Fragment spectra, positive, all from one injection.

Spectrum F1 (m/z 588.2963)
strong (>30%): 169.131 [C9H17N2O+] 197.126 263.135 326.167
medium (5-30%): 70.064 [C4H8N+] 120.078 136.073 166.084 [C9H12NO2+] 170.135 181.095 198.127 209.089 [C10H13N2O3+] 264.140 327.169 374.168 392.179 588.294 [C29H42N5O8+ precursor]
weak (<5%): 86.096 126.053 167.087 173.127 199.107 [C9H15N2O3+] 210.091 229.113 258.140 298.173 422.163 [C18H24N5O7+ loss of C11H18O] 585.222
-> Ion formula probably C29H42N5O8+. This scan alone may not settle the call. Confidence 0.68. RT = 3.3 min.
Candidates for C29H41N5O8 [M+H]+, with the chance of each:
  49% CC(C)C(NC(=O)C1CCCN1)C(=O)NC(CCC(=O)O)C(=O)N1CCCC1C(=O)NC(Cc1ccccc1)C(=O)O
  51% none of these

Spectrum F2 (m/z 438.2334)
strong (>30%): 136.074 [C8H10NO+] 147.042 204.099 [C12H14NO2+]
medium (5-30%): 70.064 [C4H8N+] 84.079 [C5H10N+] 86.096 [C5H12N+] 119.046 120.079 [C8H10N+] 129.100 [C6H13N2O+] 137.077 146.114 148.044 166.084 [C9H12NO2+] 169.132 [C9H17N2O+] 181.094 183.147 [C10H19N2O+] 197.127 [C10H17N2O2+] 203.115 [C12H15N2O+] 211.142 [C11H19N2O2+] 229.152 [C11H21N2O3+] 256.163 [C12H22N3O3+ loss of C13H10O] 257.149 263.138 [C14H19N2O3+ loss of C11H13NO] 275.172 [C16H23N2O2+ loss of C9H9NO2] 292.199 [C16H26N3O2+ loss of C9H6O2] 326.168 326.204 438.238 [C25H32N3O4+ precursor]
-> Tentatively Dicoumaroyl Spermidine, O=C(C=Cc1ccc(O)cc1)NCCCCNCCCNC(=O)C=Cc1ccc(O)cc1 or a related isomer (C25H31N3O4, [M+H]+). This scan alone may not settle the call. Confidence 0.51. RT = 3.3 min.
Candidates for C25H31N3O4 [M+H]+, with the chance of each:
  24% Dicoumaroyl Spermidine, O=C(C=Cc1ccc(O)cc1)NCCCCNCCCNC(=O)C=Cc1ccc(O)cc1
  76% none of these

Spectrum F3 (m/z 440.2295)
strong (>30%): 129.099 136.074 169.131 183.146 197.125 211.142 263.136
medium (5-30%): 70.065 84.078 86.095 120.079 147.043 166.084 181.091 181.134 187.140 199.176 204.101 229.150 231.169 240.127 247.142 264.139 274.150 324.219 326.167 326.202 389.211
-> Low-mass fragments fit 86.095 C5H12N+, 70.065 C4H8N+. No confident formula. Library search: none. RT = 3.4 min

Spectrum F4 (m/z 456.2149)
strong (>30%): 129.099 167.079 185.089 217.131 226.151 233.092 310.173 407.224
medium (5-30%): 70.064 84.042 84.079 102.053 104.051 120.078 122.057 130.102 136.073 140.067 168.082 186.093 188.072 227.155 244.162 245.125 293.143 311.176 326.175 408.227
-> Low-mass fragments fit 102.053 C4H8NO2+, 84.079 C5H10N+, 70.064 C4H8N+. No confident formula. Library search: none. RT = 3.4 min

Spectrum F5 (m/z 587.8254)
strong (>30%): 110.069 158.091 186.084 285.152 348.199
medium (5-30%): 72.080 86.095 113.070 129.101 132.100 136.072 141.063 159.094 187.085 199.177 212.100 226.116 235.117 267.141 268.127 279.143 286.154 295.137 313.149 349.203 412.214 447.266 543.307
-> Low-mass fragments fit 86.095 C5H12N+, 72.080 C4H10N+. No confident formula. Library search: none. RT = 3.4 min

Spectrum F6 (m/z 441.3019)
strong (>30%): 183.147 [C10H19N2O+] 211.142 [C11H19N2O2+]
medium (5-30%): 70.064 [C4H8N+] 86.095 [C5H12N+] 110.068 120.079 [C8H10N+] 129.100 [C6H13N2O+] 136.074 [C8H10NO+] 184.148 199.178 [C11H23N2O+] 229.149 231.168 [C11H23N2O3+]
weak (<5%): 84.044 116.068 180.098 195.112 200.179 212.142 [C15H18N+] 227.170 324.219 326.200 441.300 [C22H41N4O5+ precursor]
-> Ion C22H41N4O5+, likely [M+H]+ of C22H40N4O5; structure open. This scan alone may not settle the call. Confidence 0.84. RT = 3.4 min

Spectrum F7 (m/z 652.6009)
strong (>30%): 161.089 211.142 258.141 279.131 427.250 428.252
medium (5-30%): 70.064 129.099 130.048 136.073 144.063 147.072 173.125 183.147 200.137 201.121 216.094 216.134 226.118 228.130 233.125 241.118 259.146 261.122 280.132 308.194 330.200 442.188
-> Low-mass fragments fit 161.089 C6H13N2O3+, 70.064 C4H8N+. No confident formula. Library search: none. RT = 3.4 min

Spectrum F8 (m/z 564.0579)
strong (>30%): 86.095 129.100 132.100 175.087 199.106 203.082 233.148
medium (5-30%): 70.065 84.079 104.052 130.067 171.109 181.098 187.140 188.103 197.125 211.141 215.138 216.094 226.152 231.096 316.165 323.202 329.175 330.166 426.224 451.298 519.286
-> Low-mass fragments fit 86.095 C5H12N+, 84.079 C5H10N+, 70.065 C4H8N+. No confident formula. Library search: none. RT = 3.4 min

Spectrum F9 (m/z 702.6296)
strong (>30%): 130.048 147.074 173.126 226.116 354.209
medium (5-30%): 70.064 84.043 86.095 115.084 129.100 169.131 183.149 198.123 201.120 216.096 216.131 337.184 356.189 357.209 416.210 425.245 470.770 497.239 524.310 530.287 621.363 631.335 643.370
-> Low-mass fragments fit 115.084 C5H11N2O+, 86.095 C5H12N+, 70.064 C4H8N+. No confident formula. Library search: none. RT = 3.4 min

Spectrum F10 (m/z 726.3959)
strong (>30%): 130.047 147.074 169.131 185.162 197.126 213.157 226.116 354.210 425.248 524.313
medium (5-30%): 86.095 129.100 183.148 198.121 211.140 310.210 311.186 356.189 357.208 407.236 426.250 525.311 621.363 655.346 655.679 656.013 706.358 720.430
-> Low-mass fragments fit 147.074 C5H11N2O3+, 86.095 C5H12N+. No confident formula. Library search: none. RT = 3.5 min

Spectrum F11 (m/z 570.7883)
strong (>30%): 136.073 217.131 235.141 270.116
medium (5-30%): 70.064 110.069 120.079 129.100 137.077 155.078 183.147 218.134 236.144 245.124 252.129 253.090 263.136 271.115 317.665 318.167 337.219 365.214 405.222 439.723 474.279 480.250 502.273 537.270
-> Low-mass fragments fit 70.064 C4H8N+. No confident formula. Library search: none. RT = 3.5 min

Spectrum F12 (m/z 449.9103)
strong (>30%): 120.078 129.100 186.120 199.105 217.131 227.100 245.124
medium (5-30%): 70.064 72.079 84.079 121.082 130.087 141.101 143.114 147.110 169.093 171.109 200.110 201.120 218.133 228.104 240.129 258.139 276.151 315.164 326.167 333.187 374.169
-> Low-mass fragments fit 84.079 C5H10N+, 72.079 C4H10N+, 70.064 C4H8N+. No confident formula. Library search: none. RT = 3.5 min

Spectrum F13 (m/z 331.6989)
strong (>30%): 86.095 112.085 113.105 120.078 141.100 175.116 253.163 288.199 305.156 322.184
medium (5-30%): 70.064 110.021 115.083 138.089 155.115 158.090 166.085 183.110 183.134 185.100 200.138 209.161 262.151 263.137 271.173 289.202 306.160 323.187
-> Low-mass fragments fit 113.105 C6H13N2+, 86.095 C5H12N+, 70.064 C4H8N+. No confident formula. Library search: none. RT = 3.5 min

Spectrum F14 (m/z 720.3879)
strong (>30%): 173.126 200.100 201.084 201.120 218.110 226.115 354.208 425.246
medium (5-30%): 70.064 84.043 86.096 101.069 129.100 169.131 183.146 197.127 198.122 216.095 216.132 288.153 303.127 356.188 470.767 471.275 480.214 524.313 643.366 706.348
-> Low-mass fragments fit 101.069 C4H9N2O+, 86.096 C5H12N+, 70.064 C4H8N+. No confident formula. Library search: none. RT = 3.5 min

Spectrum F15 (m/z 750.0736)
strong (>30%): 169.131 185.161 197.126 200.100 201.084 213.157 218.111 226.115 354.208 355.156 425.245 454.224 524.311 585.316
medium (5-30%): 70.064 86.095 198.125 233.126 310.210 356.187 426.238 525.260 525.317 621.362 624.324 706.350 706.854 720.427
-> Low-mass fragments fit 86.095 C5H12N+, 70.064 C4H8N+. No confident formula. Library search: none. RT = 3.5 min

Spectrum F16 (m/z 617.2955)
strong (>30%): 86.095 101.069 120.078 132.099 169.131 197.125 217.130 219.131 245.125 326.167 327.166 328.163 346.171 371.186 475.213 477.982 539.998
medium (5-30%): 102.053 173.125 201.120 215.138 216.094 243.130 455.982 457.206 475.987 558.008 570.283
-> Low-mass fragments fit 102.053 C4H8NO2+, 101.069 C4H9N2O+, 86.095 C5H12N+. No confident formula. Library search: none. RT = 3.5 min

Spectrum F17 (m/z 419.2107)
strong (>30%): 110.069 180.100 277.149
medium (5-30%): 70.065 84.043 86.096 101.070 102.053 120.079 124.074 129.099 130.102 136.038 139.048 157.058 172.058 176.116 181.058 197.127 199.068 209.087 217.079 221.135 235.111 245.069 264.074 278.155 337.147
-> Low-mass fragments fit 102.053 C4H8NO2+, 101.070 C4H9N2O+, 86.096 C5H12N+, 70.065 C4H8N+. No confident formula. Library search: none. RT = 3.5 min

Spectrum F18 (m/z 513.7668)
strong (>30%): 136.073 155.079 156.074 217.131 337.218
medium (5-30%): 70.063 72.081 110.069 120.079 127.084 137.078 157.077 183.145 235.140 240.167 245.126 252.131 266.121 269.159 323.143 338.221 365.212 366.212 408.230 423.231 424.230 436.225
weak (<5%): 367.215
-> Low-mass fragments fit 72.081 C4H10N+, 70.063 C4H8N+. No confident formula. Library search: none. RT = 3.6 min

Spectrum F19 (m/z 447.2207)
strong (>30%): 130.063 [C9H8N+] 159.089 170.057 216.098
medium (5-30%): 86.095 [C5H12N+] 120.080 [C8H10N+] 129.101 [C6H13N2O+] 132.078 132.098 136.073 142.062 144.078 [C10H10N+] 146.115 [C7H16NO2+] 160.092 169.132 [C9H17N2O+] 171.063 173.126 [C8H17N2O2+] 180.097 [C5H14N3O4+] 187.083 191.115 197.125 225.100 [C14H13N2O+] 229.092 [C8H13N4O4+] 243.125 [C13H15N4O+] 271.104 288.132 [C15H18N3O3+ loss of C7H13NO3] 299.101 [C16H15N2O4+ loss of C6H16N2O2] 316.122
-> Ion C22H31N4O6+, likely [M+H]+ of C22H30N4O6; structure open. Confidence 0.98. RT = 3.6 min.
Candidates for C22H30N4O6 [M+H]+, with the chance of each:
  13% CC(C)CC(NC(=O)C(CCC(=O)O)NC(=O)C(N)Cc1c[nH]c2ccccc12)C(=O)O
  7% CCC(C)C(NC(=O)C(CCC(=O)O)NC(=O)C(N)Cc1c[nH]c2ccccc12)C(=O)O
  80% none of these

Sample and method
Source: Mus musculus
Mass spectrometer: impact
Preparation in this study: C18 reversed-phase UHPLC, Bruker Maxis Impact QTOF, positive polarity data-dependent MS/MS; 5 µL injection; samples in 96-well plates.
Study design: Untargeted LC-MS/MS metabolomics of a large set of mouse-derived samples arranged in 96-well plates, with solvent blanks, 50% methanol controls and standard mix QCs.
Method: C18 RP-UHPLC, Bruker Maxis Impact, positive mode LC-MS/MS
